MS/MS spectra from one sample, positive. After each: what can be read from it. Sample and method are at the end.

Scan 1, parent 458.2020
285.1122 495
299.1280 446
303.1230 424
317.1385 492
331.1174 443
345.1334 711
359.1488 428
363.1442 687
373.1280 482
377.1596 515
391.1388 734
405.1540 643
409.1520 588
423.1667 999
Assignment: Ion C21H32NO10+, likely [M+NH4]+ of C21H28O10; structure open. Estimated probability 0.96. RT 5.6 min.
Assigned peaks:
  299.1280 C18H19O4+ (loss of C3H13NO6)
  317.1385 C18H21O5+ (loss of C3H11NO5)
  331.1174 C18H19O6+ (loss of C3H13NO4)
  345.1334 C19H21O6+ (loss of C2H11NO4)
  359.1488 C20H23O6+ (loss of CH9NO4)
  363.1442 C19H23O7+ (loss of C2H9NO3)
  373.1280 C20H21O7+ (loss of CH11NO3)
  377.1596 C20H25O7+ (loss of CH7NO3)
  391.1388 C20H23O8+ (loss of CH9NO2)
  405.1540 C21H25O8+ (loss of 2 H2O + NH3)

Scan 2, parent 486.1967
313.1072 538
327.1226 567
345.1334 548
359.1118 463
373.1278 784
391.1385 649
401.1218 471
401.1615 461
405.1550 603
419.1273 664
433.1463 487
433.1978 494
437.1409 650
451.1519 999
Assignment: Ion C22H32NO11+, likely [M+NH4]+ of C22H28O11; structure open. RT 5.6 min.

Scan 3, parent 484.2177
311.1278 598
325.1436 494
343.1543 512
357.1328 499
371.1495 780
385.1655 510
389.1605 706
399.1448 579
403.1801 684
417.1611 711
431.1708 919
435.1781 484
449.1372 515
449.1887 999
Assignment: Ion C23H34NO10+, likely [M+NH4]+ of C23H30O10; structure open. RT 5.6 min.

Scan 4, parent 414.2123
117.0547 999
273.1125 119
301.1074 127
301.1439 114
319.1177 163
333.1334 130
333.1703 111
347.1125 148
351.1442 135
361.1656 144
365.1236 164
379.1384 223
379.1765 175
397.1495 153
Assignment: Ion C20H32NO8+, likely [M+NH4]+ of C20H28O8; structure open. Estimated probability 0.90. RT 5.6 min.
Assigned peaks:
  117.0547 C5H9O3+
  301.1074 C17H17O5+ (loss of C3H15NO3)
  301.1439 C18H21O4+ (loss of C2H11NO4)
  319.1177 C17H19O6+ (loss of C3H13NO2)
  333.1334 C18H21O6+ (loss of C2H11NO2)
  333.1703 C19H25O5+ (loss of CH7NO3)
  351.1442 C18H23O7+ (loss of C2H9NO)
  361.1656 C20H25O6+ (loss of 2 H2O + NH3)
  379.1765 C20H27O7+ (loss of H2O + NH3)

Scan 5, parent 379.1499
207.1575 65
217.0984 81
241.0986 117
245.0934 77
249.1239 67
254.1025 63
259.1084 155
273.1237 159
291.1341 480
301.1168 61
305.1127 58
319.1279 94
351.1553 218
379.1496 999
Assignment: Ion formula probably C18H23N2O7+. Estimated probability 0.89. RT 5.8 min.
Assigned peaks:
  249.1239 C13H17N2O3+ (loss of C5H6O4)
  254.1025 C12H16NO5+ (loss of C6H7NO2)
  259.1084 C14H15N2O3+ (loss of C4H8O4)
  273.1237 C15H17N2O3+ (loss of C3H6O4)
  291.1341 C15H19N2O4+ (loss of C3H4O3)
  301.1168 C13H19NO7+•
  305.1127 C15H17N2O5+ (loss of C3H6O2)
  351.1553 C17H23N2O6+ (loss of CO)
  379.1496 C18H23N2O7+ (precursor)

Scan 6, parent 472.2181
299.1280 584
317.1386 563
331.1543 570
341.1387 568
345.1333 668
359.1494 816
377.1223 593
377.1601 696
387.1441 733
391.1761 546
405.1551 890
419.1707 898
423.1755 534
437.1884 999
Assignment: Ion C22H34NO10+, likely [M+NH4]+ of C22H30O10; structure open. Estimated probability 0.98. RT 5.8 min.
Assigned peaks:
  331.1543 C19H23O5+ (loss of C3H11NO5)
  341.1387 C20H21O5+ (loss of C2H13NO5)
  345.1333 C19H21O6+ (loss of C3H13NO4)
  359.1494 C20H23O6+ (loss of C2H11NO4)
  377.1223 C19H21O8+ (loss of C3H13NO2)
  377.1601 C20H25O7+ (loss of C2H9NO3)
  387.1441 C21H23O7+ (loss of CH11NO3)
  391.1761 C21H27O7+ (loss of CH7NO3)
  405.1551 C21H25O8+ (loss of CH9NO2)
  419.1707 C22H27O8+ (loss of 2 H2O + NH3)

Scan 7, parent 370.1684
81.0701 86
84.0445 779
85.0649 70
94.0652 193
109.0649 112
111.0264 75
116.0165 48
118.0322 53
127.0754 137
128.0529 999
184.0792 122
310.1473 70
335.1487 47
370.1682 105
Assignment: Ion C18H28NO5S+, likely [M+H]+ of C18H27NO5S; structure open. Estimated probability 0.83. RT 5.9 min.
Assigned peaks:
  81.0701 C6H9+
  84.0445 C4H6NO+
  85.0649 C5H9O+
  94.0652 C6H8N+
  109.0649 C7H9O+
  111.0264 C6H7S+
  116.0165 C4H6NOS+
  118.0322 C4H8NOS+
  127.0754 C7H11O2+
  128.0529 C6H10NS+
  184.0792 C9H14NOS+ (loss of C9H14O4)
  310.1473 C16H24NO3S+ (loss of C2H4O2)
  370.1682 C18H28NO5S+ (precursor)

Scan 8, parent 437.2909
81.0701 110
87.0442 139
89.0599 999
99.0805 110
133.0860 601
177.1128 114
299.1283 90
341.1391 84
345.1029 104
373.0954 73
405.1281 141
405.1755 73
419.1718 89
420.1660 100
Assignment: Ion formula probably C25H41O6+. Estimated probability 0.66. RT 5.9 min.
Assigned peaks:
  81.0701 C6H9+
  87.0442 C4H7O2+
  99.0805 C6H11O+

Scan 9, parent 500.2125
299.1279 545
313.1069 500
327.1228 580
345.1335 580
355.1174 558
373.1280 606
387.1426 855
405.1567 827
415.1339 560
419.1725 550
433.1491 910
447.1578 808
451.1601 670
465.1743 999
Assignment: Ion C23H34NO11+, likely [M+NH4]+ of C23H30O11; structure open. RT 5.9 min.

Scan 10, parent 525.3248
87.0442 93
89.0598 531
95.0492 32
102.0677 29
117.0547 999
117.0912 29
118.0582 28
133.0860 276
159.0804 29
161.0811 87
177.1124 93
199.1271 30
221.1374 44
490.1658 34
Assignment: Fragments with one fitting formula: 161.0811 C7H13O4+, 133.0860 C6H13O3+, 117.0547 C5H9O3+, 89.0598 C4H9O2+, 87.0442 C4H7O2+. Formula: undetermined. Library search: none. RT 5.9 min.

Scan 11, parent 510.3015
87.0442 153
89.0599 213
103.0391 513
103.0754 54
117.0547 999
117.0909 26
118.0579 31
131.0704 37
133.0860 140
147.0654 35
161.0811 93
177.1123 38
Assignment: Fragments with one fitting formula: 161.0811 C7H13O4+, 133.0860 C6H13O3+, 117.0547 C5H9O3+, 103.0754 C5H11O2+, 103.0391 C4H7O3+, 89.0599 C4H9O2+, 87.0442 C4H7O2+. Tentative formulas, best first: C24H49NO6PS+, score 0.13. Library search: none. RT 5.9 min.

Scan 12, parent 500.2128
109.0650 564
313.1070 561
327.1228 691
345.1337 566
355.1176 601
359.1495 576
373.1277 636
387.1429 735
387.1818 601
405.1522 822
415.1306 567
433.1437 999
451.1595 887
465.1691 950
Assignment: Composition C23H34NO11+; not identified further. A better scan would help confirm this. RT 6.3 min.

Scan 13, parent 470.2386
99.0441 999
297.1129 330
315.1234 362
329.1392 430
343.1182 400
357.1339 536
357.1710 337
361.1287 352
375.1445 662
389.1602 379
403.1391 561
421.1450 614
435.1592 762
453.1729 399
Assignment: Composition C23H36NO9+; not identified further. Much of the strong signal is not assigned to this ion. RT 6.4 min.

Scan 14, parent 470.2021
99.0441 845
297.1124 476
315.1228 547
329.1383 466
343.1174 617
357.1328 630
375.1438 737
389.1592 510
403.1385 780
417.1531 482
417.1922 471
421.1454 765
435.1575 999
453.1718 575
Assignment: Ion C22H32NO10+, likely [M+NH4]+ of C22H28O10; structure open. Estimated probability 0.95. RT 6.4 min.
Assigned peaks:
  99.0441 C5H7O2+
  329.1383 C19H21O5+ (loss of C3H11NO5)
  343.1174 C19H19O6+ (loss of C3H13NO4)
  357.1328 C20H21O6+ (loss of C2H11NO4)
  375.1438 C20H23O7+ (loss of C2H9NO3)
  389.1592 C21H25O7+ (loss of CH7NO3)
  403.1385 C21H23O8+ (loss of CH9NO2)

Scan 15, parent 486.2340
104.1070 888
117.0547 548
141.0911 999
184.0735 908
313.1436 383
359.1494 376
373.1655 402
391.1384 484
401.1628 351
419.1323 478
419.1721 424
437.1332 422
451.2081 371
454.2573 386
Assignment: Fragments with one fitting formula: 141.0911 C8H13O2+, 117.0547 C5H9O3+, 104.1070 C5H14NO+. Formula: undetermined. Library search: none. RT 6.4 min.

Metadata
Source given for the study: Ocean Environmental Samples
Acquired on: Q Exactive
Study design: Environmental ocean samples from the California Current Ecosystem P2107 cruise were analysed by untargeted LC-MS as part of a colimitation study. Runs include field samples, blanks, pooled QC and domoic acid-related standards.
Method: Q Exactive
Project: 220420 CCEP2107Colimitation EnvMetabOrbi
